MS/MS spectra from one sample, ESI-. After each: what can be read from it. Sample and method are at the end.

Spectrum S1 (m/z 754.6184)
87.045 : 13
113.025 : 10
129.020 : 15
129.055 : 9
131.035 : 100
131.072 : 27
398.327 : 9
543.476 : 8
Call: Ion formula probably C44H84NO8-. This ion alone may not settle the call. (p = 0.85). tR 17.3 min. CE 30.
Fragment ions: 87.045 C4H7O2-; 113.025 C5H5O3-; 129.020 C5H5O4-; 129.055 C6H9O3-; 131.035 C5H7O4-; 131.072 C6H11O3-; 398.327 C23H44NO4-

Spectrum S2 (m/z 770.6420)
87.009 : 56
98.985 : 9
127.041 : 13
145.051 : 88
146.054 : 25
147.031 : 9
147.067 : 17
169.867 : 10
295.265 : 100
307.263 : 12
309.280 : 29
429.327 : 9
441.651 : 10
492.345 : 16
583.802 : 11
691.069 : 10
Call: Not annotated. tR 17.3 min. CE 30.

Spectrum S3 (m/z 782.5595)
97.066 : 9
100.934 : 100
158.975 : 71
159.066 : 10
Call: No annotation. tR 17.3 min. CE 30.

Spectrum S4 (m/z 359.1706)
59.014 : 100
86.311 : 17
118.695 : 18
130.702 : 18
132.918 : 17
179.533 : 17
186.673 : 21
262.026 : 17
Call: Ion formula probably C17H27O8-. Much of the strong signal is not assigned to this ion. tR 17.3 min. CE 30.

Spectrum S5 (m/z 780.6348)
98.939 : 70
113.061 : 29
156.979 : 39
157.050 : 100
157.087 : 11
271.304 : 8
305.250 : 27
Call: Not annotated. The spectrum may be mixed. tR 17.3 min. CE 30.

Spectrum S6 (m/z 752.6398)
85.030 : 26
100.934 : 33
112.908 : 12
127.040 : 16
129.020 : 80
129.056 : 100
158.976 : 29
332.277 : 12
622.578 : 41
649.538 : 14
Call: No annotation. The spectrum may be mixed. tR 17.3 min. CE 30.

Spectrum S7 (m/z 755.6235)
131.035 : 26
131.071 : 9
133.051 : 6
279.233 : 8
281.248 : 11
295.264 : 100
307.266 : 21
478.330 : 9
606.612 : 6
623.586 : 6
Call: No annotation. tR 17.3 min. CE 30.

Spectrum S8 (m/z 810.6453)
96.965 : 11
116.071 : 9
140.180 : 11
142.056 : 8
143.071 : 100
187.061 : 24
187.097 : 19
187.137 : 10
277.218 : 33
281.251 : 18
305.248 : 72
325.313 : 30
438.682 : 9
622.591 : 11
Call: No annotation. The spectrum may be mixed. tR 17.3 min. CE 30.

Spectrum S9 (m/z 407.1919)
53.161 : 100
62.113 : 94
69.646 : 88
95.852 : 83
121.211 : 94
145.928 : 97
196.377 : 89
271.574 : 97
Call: Ion formula probably C18H31O10-. A better scan would help confirm this. Much of the strong signal is not assigned to this ion. tR 17.3 min. CE 30.

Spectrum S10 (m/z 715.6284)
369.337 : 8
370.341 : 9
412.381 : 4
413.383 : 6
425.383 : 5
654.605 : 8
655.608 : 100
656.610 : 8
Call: Ion formula C42H84NO7-; adduct and structure open. The selected precursor is its M+1 isotope peak. tR 17.3 min. CE 30.

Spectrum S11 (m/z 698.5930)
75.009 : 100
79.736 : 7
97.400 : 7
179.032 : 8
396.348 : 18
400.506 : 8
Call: Ion formula probably C41H80NO7-. (p = 0.62). tR 17.3 min. CE 30.
Fragment ions: 75.009 C2H3O3-; 396.348 C24H46NO3-

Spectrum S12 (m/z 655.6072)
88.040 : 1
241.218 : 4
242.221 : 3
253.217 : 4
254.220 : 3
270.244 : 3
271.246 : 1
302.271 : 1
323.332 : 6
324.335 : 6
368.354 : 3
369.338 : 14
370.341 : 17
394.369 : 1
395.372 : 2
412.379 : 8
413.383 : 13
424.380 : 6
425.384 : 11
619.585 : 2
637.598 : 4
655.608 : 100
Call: Ion formula C40H80NO5-; adduct and structure open. The selected precursor is its M+1 isotope peak. tR 17.3 min. CE 30.

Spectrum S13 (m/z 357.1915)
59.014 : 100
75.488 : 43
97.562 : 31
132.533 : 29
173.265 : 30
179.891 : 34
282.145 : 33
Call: Ion formula probably C18H29O7-. Much of the strong signal is not assigned to this ion. The spectrum may be mixed. tR 17.3 min. CE 30.

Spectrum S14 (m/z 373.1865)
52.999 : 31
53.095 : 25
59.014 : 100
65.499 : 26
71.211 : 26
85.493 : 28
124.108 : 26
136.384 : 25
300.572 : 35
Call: Ion formula probably C18H29O8-. Much of the strong signal is not assigned to this ion. tR 17.3 min. CE 30.

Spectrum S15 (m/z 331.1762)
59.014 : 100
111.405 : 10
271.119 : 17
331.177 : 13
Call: Ion formula C16H27O7-; adduct and structure open. A better scan would help confirm this. (p = 0.96) The spectrum may be mixed. tR 17.3 min. CE 30.
Fragment ions: 59.014 C2H3O2-; 271.119 C13H19O6- loss of C3H8O; 331.177 C16H27O7- (precursor)

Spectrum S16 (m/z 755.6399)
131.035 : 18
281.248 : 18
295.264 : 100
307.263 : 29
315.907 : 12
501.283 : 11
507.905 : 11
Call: Candidate ion formulas, none certain: C45H87O8-, score 0.85. Under C45H87O8-: fragments: 295.264 C19H35O2-, 281.248 C18H33O2-, 131.035 C5H7O4-. tR 17.3 min. CE 30.

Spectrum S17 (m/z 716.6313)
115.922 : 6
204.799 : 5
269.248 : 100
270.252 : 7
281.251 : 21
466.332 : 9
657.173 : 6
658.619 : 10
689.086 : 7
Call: Likely the lipid Cer 40:0;O4 (C40H81NO5, [M+CH3COO]-). The selected precursor is its M+2 isotope peak. (p = 0.71). tR 17.3 min. CE 30.

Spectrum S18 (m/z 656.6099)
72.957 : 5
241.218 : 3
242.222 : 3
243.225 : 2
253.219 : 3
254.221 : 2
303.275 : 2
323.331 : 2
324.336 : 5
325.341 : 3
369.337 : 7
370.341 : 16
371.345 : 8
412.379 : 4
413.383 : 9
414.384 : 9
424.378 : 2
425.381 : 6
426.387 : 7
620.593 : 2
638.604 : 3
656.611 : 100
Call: Ion formula C40H80NO5-; adduct and structure open. The selected precursor is its M+2 isotope peak. tR 17.3 min. CE 30.

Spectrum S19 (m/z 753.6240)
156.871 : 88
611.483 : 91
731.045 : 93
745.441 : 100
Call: Ion formula probably C45H85O8-. A better scan would help confirm this. tR 17.3 min. CE 30.

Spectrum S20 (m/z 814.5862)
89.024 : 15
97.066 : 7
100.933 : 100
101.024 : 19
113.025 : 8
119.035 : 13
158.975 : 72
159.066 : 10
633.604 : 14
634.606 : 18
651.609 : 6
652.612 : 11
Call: No annotation. tR 17.3 min. CE 30.

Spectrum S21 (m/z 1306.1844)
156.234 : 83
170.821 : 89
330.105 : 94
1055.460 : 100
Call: Ion formula C80H157N2O10-; adduct and structure open. This ion alone may not settle the call. Much of the strong signal is not assigned to this ion. tR 17.3 min. CE 30.

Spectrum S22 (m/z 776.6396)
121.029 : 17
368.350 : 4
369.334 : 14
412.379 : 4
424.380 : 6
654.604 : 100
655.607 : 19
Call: Ion formula probably C47H86NO7-. (p = 0.58). tR 17.3 min. CE 30.
Fragment ions: 121.029 C7H5O2-; 412.379 C25H50NO3-; 424.380 C26H50NO3-; 654.604 C40H80NO5-

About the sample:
Organism or sample type: Caenorhabditis elegans
Instrument: Thermo Orbitrap ID-X Tribrid
Run details: genotype: wild type; medium: NGM plates with OP50, 51 mM NaCl; method: negative mode lipidomics, C18; time: day 1 adult; material: whole worms (day 1 adults); chromatography: Reversed phase; Thermo Accucore Vanquish C18+ UHPLC (100 x 2.1mm, 1.5um)
Dataset: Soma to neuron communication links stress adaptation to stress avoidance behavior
